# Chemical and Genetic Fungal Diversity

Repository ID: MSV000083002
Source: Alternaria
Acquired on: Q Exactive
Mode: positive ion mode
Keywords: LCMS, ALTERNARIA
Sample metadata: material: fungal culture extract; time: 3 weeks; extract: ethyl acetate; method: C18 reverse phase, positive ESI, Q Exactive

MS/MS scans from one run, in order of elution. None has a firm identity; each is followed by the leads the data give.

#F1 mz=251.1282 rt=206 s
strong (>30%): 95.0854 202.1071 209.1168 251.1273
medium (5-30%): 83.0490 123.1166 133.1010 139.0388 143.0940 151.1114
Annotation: Mass differences fit C2H2O to 209.1168. Fragments with one fitting formula: 151.1114 C10H15O+, 139.0388 C7H7O3+, 133.1010 C10H13+, 123.1166 C9H15+, 95.0854 C7H11+, 83.0490 C5H7O+. No confident formula. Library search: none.

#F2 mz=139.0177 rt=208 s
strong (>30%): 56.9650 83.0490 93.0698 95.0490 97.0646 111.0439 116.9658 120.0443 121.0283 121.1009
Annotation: No confident formula. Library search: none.

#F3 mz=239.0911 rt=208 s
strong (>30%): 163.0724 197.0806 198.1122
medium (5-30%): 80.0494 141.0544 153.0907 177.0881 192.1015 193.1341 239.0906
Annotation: The ion is C12H15O5+. A better scan would help confirm this. Much of the strong signal is not assigned to this ion.
